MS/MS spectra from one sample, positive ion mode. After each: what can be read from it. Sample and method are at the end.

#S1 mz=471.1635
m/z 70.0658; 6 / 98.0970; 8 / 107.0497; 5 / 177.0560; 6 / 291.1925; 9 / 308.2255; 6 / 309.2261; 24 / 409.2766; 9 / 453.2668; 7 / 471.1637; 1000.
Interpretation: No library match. No formula scored well. Low-mass fragments fit 107.0497 C7H7O+, 98.0970 C6H12N+, 70.0658 C4H8N+. RT 11.2 min.

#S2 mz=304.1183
m/z 74.0609; 409 (C3H8NO+) / 93.0706; 127 (C7H9+) / 95.0862; 85 (C7H11+) / 100.0764; 831 (C5H10NO+) / 107.0495; 482 (C7H7O+ loss of C9H11NO4) / 116.0712; 116 (C5H10NO2+ loss of C11H8O3) / 137.0597; 209 (C8H9O2+ loss of C8H9NO3) / 159.0451; 175 (C10H7O2+ loss of C6H11NO3) / 164.0703; 105 / 230.1178; 92 / 258.1111; 672 / 259.1156; 120 / 286.1080; 275 / 304.1188; 1000 (C16H18NO5+ (precursor)).
Interpretation: Ion formula probably C16H18NO5+. A better scan would help confirm this. Estimated probability 0.86. RT 11.2 min.

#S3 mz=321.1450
m/z 70.0659; 936 (C4H8N+) / 91.0548; 223 (C7H7+) / 107.0499; 108 (C7H7O+) / 116.0713; 501 (C5H10NO2+) / 122.0604; 76 (C7H8NO+ loss of C9H13NO4) / 136.0757; 219 (C8H10NO+ loss of C8H11NO4) / 137.0599; 78 (C8H9O2+ loss of C8H12N2O3) / 150.0913; 172 (C9H12NO+ loss of C7H9NO4) / 230.1179; 285 (C14H16NO2+ loss of C2H5NO3) / 258.1124; 108 / 276.1227; 421 / 304.1178; 226 / 304.1569; 81 / 304.1911; 1000.
Interpretation: Ion formula probably C16H21N2O5+. Likely class: Carboxylic acids and derivatives. Estimated probability 0.82. RT 11.2 min.

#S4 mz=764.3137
m/z 111.0447; 311 (C6H7O2+) / 125.0603; 196 (C7H9O2+) / 153.0550; 1000 (C8H9O3+) / 167.0706; 242 (C9H11O3+) / 251.1071; 197 (C17H15O2+) / 307.0970; 679 / 308.1026; 203 / 311.1288; 184 (C19H19O4+) / 325.1074; 241 / 339.1236; 777 (C20H19O5+) / 340.1277; 190 / 341.1391; 257 / 357.1346; 201 (C20H21O6+) / 369.1343; 824 (C21H21O6+).
Interpretation: [M+NH4]+ of C37H46O16; a weak lead is COc1cc(C(O)C(CO)Oc2c(OC)cc(C3Oc4c(OC)cc(C=CCO)cc4C3COC3OC(CO)C(O)C(O)C3O)cc2OC)ccc1O or something close to it. Estimated probability 0.51. RT 11.3 min.

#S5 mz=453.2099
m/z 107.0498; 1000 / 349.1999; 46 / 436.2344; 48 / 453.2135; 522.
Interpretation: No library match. No formula scored well. Low-mass fragments fit 107.0498 C7H7O+. RT 11.3 min.

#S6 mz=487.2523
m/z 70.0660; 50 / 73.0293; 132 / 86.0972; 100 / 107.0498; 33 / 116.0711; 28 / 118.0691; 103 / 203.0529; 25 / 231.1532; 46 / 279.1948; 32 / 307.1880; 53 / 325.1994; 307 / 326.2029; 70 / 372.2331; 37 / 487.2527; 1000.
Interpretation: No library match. No formula scored well. Losses from the precursor: C6H10O5 to 325.1994. Low-mass fragments fit 116.0711 C5H10NO2+, 107.0498 C7H7O+, 86.0972 C5H12N+, 73.0293 C3H5O2+, 70.0660 C4H8N+. RT 11.3 min.

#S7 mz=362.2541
m/z 60.0453; 192 / 105.0706; 76 (C8H9+) / 107.0497; 90 (C7H7O+) / 131.0496; 84 (C9H7O+) / 133.0653; 88 (C9H9O+) / 137.0602; 174 (C8H9O2+) / 161.0600; 79 (C10H9O2+) / 163.0758; 345 (C10H11O2+ loss of C8H25NO4) / 165.0551; 765 (C9H9O3+ loss of C9H27NO3) / 167.0707; 1000 (C9H11O3+ loss of C9H25NO3) / 191.0708; 79 (C11H11O3+ loss of C7H25NO3) / 193.0865; 468 (C11H13O3+ loss of C7H23NO3) / 345.1338; 78 / 362.2549; 246 (C18H36NO6+ (precursor)).
Interpretation: C18H36NO6+; most likely C18H32O6 as [M+NH4]+. No structure assigned. A better scan would help confirm this. Estimated probability 0.82. RT 11.3 min.
Ranked candidates for C18H32O6 [M+NH4]+: delta14-10-PhytoF, CCC(O)C=CC1OC(C(O)CCCCCCCC(=O)O)CC1O: 0.10; delta14-9-PhytoF, CCC(O)C=CC(O)C1CC(O)C(CCCCCCCC(=O)O)O1: 0.05; FA 18:2+4O, CCC(O)C1CC(O)C(C=CC(O)CCCCCCCC(=O)O)O1: 0.05; delta10-13-PhytoF, CCC1OC(C(O)C=CC(O)CCCCCCCC(=O)O)CC1O: 0.04; not listed: 0.76

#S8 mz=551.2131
m/z 59.0612; 341 / 60.0565; 480 / 99.0811; 193 (C6H11O+) / 107.0499; 537 (C7H7O+) / 137.0603; 451 (C8H9O2+) / 157.0648; 147 (C11H9O+) / 167.0708; 668 (C9H11O3+) / 177.0552; 557 (C10H9O3+) / 181.0499; 310 (C9H9O4+) / 189.0913; 200 (C12H13O2+) / 193.1593; 139 (C13H21O+) / 371.1498; 1000 / 372.1534; 264 / 551.2103; 399 (C27H35O12+ (precursor)).
Interpretation: C27H35O12+; most likely C27H34O12 as [M+H]+. No structure assigned. Estimated probability 0.80. RT 11.3 min.
Ranked candidates for C27H34O12 [M+H]+: COc1cc(CC2COC(=O)C2Cc2cc(OC)c(O)c(OC)c2)ccc1OC1OC(CO)C(O)C(O)C1O (in silico): 0.06; COc1cc(CC2COC(=O)C2Cc2cc(OC)c(OC3OC(CO)C(O)C(O)C3O)c(OC)c2)ccc1O (in silico): 0.04; not listed: 0.90

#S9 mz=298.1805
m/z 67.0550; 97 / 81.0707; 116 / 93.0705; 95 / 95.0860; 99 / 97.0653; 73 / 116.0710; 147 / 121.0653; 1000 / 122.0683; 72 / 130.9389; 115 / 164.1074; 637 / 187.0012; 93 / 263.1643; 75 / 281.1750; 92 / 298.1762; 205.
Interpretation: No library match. Ranked ion formulas (unconfirmed): C19H24NO2+ (score 0.74, explains 74%). If right, neutral C19H23NO2, [M+H]+. If C19H24NO2+: main product ions: 164.1074 C10H14NO+, 121.0653 C8H9O+, 116.0710 C5H10NO2+, 97.0653 C6H9O+, 95.0860 C7H11+, 93.0705 C7H9+, 81.0707 C6H9+, 67.0550 C5H7+. RT 11.3 min.

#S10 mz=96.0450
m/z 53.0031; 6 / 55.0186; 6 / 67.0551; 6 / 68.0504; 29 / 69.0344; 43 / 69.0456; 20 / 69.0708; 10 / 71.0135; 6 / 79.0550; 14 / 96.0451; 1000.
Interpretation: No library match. No formula scored well. Losses from the precursor: HCN to 69.0344, CO to 68.0504. Low-mass fragments fit 69.0344 C4H5O+, 68.0504 C4H6N+, 55.0186 C3H3O+. RT 11.3 min.

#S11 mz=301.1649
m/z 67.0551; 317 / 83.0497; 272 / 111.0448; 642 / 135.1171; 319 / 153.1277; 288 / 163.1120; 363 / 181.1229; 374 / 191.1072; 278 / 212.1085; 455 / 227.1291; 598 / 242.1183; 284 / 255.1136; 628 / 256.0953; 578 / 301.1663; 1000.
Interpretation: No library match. No formula scored well. Low-mass fragments fit 111.0448 C6H7O2+, 83.0497 C5H7O+, 67.0551 C5H7+. RT 11.3 min.

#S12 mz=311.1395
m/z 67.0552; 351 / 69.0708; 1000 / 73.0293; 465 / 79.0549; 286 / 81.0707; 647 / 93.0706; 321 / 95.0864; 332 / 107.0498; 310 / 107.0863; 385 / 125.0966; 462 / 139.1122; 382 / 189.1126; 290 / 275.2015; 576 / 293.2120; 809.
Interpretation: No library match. No formula scored well. Low-mass fragments fit 139.1122 C9H15O+, 125.0966 C8H13O+, 107.0863 C8H11+, 107.0498 C7H7O+, 95.0864 C7H11+, 93.0706 C7H9+, 81.0707 C6H9+, 79.0549 C6H7+, 73.0293 C3H5O2+, 69.0708 C5H9+. RT 11.4 min.

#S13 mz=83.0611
m/z 53.0030; 10 / 55.0552; 147 / 56.0505; 183 (C3H6N+ loss of HCN) / 67.0552; 18 / 83.0612; 1000 (C4H7N2+ (precursor)).
Interpretation: Ion formula probably C4H7N2+. Estimated probability 0.83. RT 11.4 min.
Ranked candidates for C4H6N2 [M+H]+: Fomepizole, Cc1cn[nH]c1: 0.09; 4-methylimidazole, Cc1cnc[nH]1: 0.07; 1-Methylimidazole, Cn1ccnc1: 0.05; 2-Methylimidazole, Cc1ncc[nH]1: 0.04; not listed: 0.75

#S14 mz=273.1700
m/z 67.0550; 433 (C5H7+) / 69.0708; 759 (C5H9+) / 71.0500; 478 (C4H7O+) / 79.0550; 415 (C6H7+ loss of C8H18O5) / 81.0706; 415 (C6H9+ loss of C8H16O5) / 93.0705; 466 (C7H9+ loss of C7H16O5) / 95.0862; 439 (C7H11+ loss of C7H14O5) / 99.0447; 456 (C5H7O2+ loss of C9H18O3) / 133.0653; 561 (C9H9O+ loss of C5H16O4) / 195.1388; 549 (C12H19O2+ loss of C2H6O3) / 228.1602; 498 / 237.1487; 723 / 255.1583; 1000 / 256.1564; 501.
Interpretation: C14H25O5+; most likely C14H24O5 as [M+H]+. No structure assigned. Estimated probability 0.85. RT 11.4 min.

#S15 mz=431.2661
m/z 86.0972; 1000 (C5H12N+) / 87.1004; 59 / 146.0606; 50 (C9H8NO+) / 188.0712; 200 (C11H10NO2+) / 199.1810; 227 (C11H23N2O+) / 205.0978; 197 (C11H13N2O2+) / 227.1760; 302 (C12H23N2O2+) / 228.1792; 45 / 431.2689; 48 (C23H35N4O4+ (precursor)).
Interpretation: C23H35N4O4+; most likely C23H34N4O4 as [M+H]+. No structure assigned. Estimated probability 0.99. RT 11.4 min.
Ranked candidates for C23H34N4O4 [M+H]+: CC(C)CC(N)C(=O)NC(CC(C)C)C(=O)NC(Cc1c[nH]c2ccccc12)C(=O)O: 0.17; CCC(C)C(N)C(=O)NC(CC(C)C)C(=O)NC(Cc1c[nH]c2ccccc12)C(=O)O: 0.12; CCC(C)C(NC(=O)C(N)CC(C)C)C(=O)NC(Cc1c[nH]c2ccccc12)C(=O)O: 0.10; CCC(C)C(N)C(=O)NC(C(=O)NC(Cc1c[nH]c2ccccc12)C(=O)O)C(C)CC: 0.08; not listed: 0.53

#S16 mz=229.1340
m/z 53.0395; 14 (C4H5+ loss of C10H12N2O) / 67.0551; 19 (C5H7+ loss of C9H10N2O) / 81.0343; 18 (C5H5O+ loss of C9H12N2) / 86.0610; 16 (C4H8NO+ loss of C10H9N) / 94.0658; 58 (C6H8N+ loss of C8H9NO) / 98.0608; 32 (C5H8NO+ loss of C9H9N) / 107.0498; 23 (C7H7O+ loss of C7H10N2) / 135.0921; 145 (C8H11N2+ loss of C6H6O) / 136.0956; 12 / 153.1026; 168 (C8H13N2O+ loss of C6H4) / 154.1061; 17 / 194.0817; 11 / 212.1091; 46 (C14H14NO+ loss of NH3) / 229.1342; 1000 (C14H17N2O+ (precursor)).
Interpretation: Tentatively Bacillipyrazine A, Cc1nc(C)c(Cc2ccc(O)cc2)nc1C (C14H16N2O, [M+H]+). Estimated probability 0.67. RT 11.4 min.
Ranked candidates for C14H16N2O [M+H]+: Bacillipyrazine A, Cc1nc(C)c(Cc2ccc(O)cc2)nc1C: 0.67; not listed: 0.33

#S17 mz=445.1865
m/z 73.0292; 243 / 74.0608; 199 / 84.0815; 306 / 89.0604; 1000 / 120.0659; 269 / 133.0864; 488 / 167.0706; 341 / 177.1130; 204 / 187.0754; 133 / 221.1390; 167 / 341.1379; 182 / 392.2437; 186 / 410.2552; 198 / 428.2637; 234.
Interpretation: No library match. No formula scored well. Low-mass fragments fit 133.0864 C6H13O3+, 120.0659 C4H10NO3+, 89.0604 C4H9O2+, 84.0815 C5H10N+, 74.0608 C3H8NO+, 73.0292 C3H5O2+. RT 11.4 min.

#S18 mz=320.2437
m/z 84.0815; 521 / 85.0848; 195 / 93.0705; 96 (C7H9+) / 103.0547; 275 (C8H7+) / 104.0583; 115 / 105.0707; 122 (C8H9+) / 107.0498; 95 (C7H7O+) / 121.1014; 84 (C9H13+ loss of C7H21NO5) / 126.0919; 708 / 127.0951; 547 / 131.0497; 995 (C9H7O+ loss of C7H27NO4) / 132.0532; 1000 / 302.1563; 173 / 303.1618; 88.
Interpretation: Ion formula probably C16H34NO5+. This ion alone may not settle the call. Estimated probability 0.67. RT 11.4 min.

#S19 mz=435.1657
m/z 107.0498; 232 (C7H7O+) / 145.0652; 118 (C10H9O+) / 167.0707; 865 (C9H11O3+) / 181.0500; 878 (C9H9O4+) / 201.0553; 125 (C12H9O3+) / 218.0576; 106 (C12H10O4+•) / 221.0811; 145 / 233.0814; 712 (C13H13O4+) / 235.0971; 175 (C13H15O4+) / 251.0919; 218 (C13H15O5+ loss of C9H12O4) / 263.0924; 161 (C14H15O5+ loss of C8H12O4) / 417.1555; 1000 (C22H25O8+ loss of H2O) / 418.1587; 320 / 435.1654; 123 (C22H27O9+ (precursor)).
Interpretation: [M+H]+ of C22H26O9; a weak lead is Ciwujiatone, COc1cc(C(=O)C2COC(c3cc(OC)c(O)c(OC)c3)C2CO)cc(OC)c1O or something close to it. Estimated probability 0.52. RT 11.4 min.
Ranked candidates for C22H26O9 [M+H]+: Ciwujiatone, COc1cc(C(=O)C2COC(c3cc(OC)c(O)c(OC)c3)C2CO)cc(OC)c1O: 0.44; COc1cc(C2OCC3C2COC3(O)c2cc(OC)c(O)c(OC)c2)cc(OC)c1O (in silico): 0.03; not listed: 0.53

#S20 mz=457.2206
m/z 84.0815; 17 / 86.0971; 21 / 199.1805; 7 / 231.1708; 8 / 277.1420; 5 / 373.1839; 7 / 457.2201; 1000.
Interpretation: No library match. No formula scored well. Low-mass fragments fit 86.0971 C5H12N+, 84.0815 C5H10N+. RT 11.4 min.

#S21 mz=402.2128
m/z 81.0706; 505 (C6H9+) / 93.0704; 257 (C7H9+) / 95.0863; 451 (C7H11+) / 107.0862; 289 (C8H11+) / 109.1017; 261 (C8H13+) / 119.0862; 313 (C9H11+) / 135.1173; 375 (C10H15+) / 136.1199; 332 / 140.0168; 376 / 163.0756; 271 (C10H11O2+) / 167.0709; 428 (C9H11O3+) / 195.1024; 1000 (C11H15O3+) / 243.0441; 350 / 402.2094; 273.
Interpretation: Tentatively Artesunate, CC1CCC2C(C)C(OC(=O)CCC(=O)O)OC3OC4(C)CCC1C32OO4 (C19H28O8, [M+NH4]+). Estimated probability 0.57. RT 11.4 min.
Ranked candidates for C19H28O8 [M+NH4]+: Artesunate, CC1CCC2C(C)C(OC(=O)CCC(=O)O)OC3OC4(C)CCC1C32OO4: 0.57; CC1CCC2C(C)C(C(=O)OCCC(=O)O)OC3OC4(C)CCC1C32OO4: 0.19; CC1C(OC(=O)CCC(=O)O)OC2OC3(C)CCC4(OO3)C(C)CCC1C24: 0.04; not listed: 0.20

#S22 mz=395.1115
m/z 93.0707; 16 (C7H9+) / 106.0503; 52 / 107.0494; 46 (C7H7O+) / 107.0861; 16 (C8H11+) / 109.0647; 15 (C7H9O+) / 131.0498; 15 (C9H7O+) / 137.0598; 18 (C8H9O2+) / 187.0759; 23 (C12H11O2+) / 257.0808; 26 (C10H18KO5+ loss of C7H6O3) / 258.0897; 271 (C15H14O4+•) / 259.0922; 55 / 290.2119; 49 / 378.2272; 21 / 395.1112; 1000 (C17H24KO8+ (precursor)).
Interpretation: C17H24KO8+; most likely C17H24O8 as [M+K]+. No structure assigned. This ion alone may not settle the call. Estimated probability 0.88. RT 11.5 min.

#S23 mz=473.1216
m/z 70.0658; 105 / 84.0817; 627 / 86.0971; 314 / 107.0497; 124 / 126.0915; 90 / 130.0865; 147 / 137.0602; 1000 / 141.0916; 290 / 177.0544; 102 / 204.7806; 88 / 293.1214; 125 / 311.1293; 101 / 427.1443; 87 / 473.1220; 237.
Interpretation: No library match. No formula scored well. Low-mass fragments fit 141.0916 C8H13O2+, 130.0865 C6H12NO2+, 107.0497 C7H7O+, 86.0971 C5H12N+, 84.0817 C5H10N+, 70.0658 C4H8N+. RT 11.5 min.

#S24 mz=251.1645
m/z 59.0501; 936 (C3H7O+ loss of C12H16O2) / 81.0343; 558 (C5H5O+ loss of C10H18O2) / 81.0706; 488 (C6H9+ loss of C9H14O3) / 93.0705; 523 (C7H9+ loss of C8H14O3) / 95.0863; 567 (C7H11+ loss of C8H12O3) / 98.9849; 909 / 104.1077; 795 / 107.0859; 435 (C8H11+ loss of C7H12O3) / 121.1015; 467 (C9H13+ loss of C6H10O3) / 173.0720; 553 / 187.0877; 518 / 215.0824; 1000 / 233.0910; 670 / 251.1616; 803.
Interpretation: C15H23O3+; most likely C15H22O3 as [M+H]+. No structure assigned. Estimated probability 0.97. RT 11.5 min.

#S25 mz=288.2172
m/z 67.0549; 184 (C5H7+) / 79.0548; 173 (C6H7+) / 81.0707; 725 (C6H9+) / 93.0705; 200 (C7H9+ loss of C8H21NO4) / 95.0863; 219 (C7H11+ loss of C8H19NO4) / 106.0504; 224 / 107.0860; 215 (C8H11+ loss of C7H19NO4) / 109.0655; 161 (C7H9O+ loss of C8H21NO3) / 109.1019; 1000 (C8H13+ loss of C7H17NO4) / 119.0859; 176 (C9H11+ loss of C6H19NO4) / 125.0966; 148 (C8H13O+ loss of C7H17NO3) / 185.1737; 372 / 253.1815; 390 (C15H25O3+ loss of H2O + NH3) / 271.1702; 206.
Interpretation: Ion formula probably C15H30NO4+. Estimated probability 0.84. RT 11.5 min.

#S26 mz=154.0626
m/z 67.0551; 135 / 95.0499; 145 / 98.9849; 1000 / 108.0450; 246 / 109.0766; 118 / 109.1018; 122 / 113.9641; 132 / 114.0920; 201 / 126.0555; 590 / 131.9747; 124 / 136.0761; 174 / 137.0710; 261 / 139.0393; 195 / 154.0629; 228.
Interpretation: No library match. No formula scored well. Low-mass fragments fit 139.0393 C7H7O3+, 126.0555 C6H8NO2+, 108.0450 C6H6NO+, 95.0499 C6H7O+. RT 11.5 min.

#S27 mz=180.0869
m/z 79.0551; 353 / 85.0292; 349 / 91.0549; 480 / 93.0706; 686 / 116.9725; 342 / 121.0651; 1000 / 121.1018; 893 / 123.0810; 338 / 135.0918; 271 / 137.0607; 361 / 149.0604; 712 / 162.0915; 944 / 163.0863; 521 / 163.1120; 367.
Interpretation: Ion formula C6H14NO5+; adduct and structure open. This ion alone may not settle the call. Some main peaks are unassigned, so the spectrum may be mixed. RT 11.5 min.

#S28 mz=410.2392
m/z 70.0660; 461 / 71.0863; 230 (C5H11+) / 85.0292; 264 (C4H5O2+) / 99.0812; 337 (C6H11O+) / 107.0499; 227 (C7H7O+) / 120.0814; 144 / 127.0395; 205 (C6H7O3+) / 127.1124; 152 (C8H15O+) / 137.0603; 206 (C8H9O2+) / 145.1228; 493 (C8H17O2+) / 195.1383; 231 (C12H19O2+) / 213.1491; 1000 (C12H21O3+ loss of C6H15NO6) / 263.1398; 159 / 292.2284; 137.
Interpretation: Ion formula probably C18H36NO9+. Estimated probability 0.88. RT 11.5 min.

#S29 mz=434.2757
m/z 60.0454; 167 (C2H6NO+) / 106.0506; 344 (C3H8NO3+) / 107.0496; 142 (C7H7O+) / 125.0968; 118 (C8H13O+) / 167.0708; 409 (C9H11O3+) / 181.0501; 1000 (C9H9O4+) / 233.0815; 457 (C13H13O4+) / 263.0924; 203 / 380.2441; 179 (C21H34NO5+ loss of 3 H2O) / 387.1454; 100 / 398.2552; 157 (C21H36NO6+ loss of 2 H2O) / 399.1450; 92 / 416.2653; 88 (C21H38NO7+ loss of H2O) / 417.1559; 467.
Interpretation: Ion formula probably C21H40NO8+. Estimated probability 0.64. RT 11.5 min.

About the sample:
Organism or sample type: Cyrtopodium glutiniferum
Instrument: Q Exactive Plus
Study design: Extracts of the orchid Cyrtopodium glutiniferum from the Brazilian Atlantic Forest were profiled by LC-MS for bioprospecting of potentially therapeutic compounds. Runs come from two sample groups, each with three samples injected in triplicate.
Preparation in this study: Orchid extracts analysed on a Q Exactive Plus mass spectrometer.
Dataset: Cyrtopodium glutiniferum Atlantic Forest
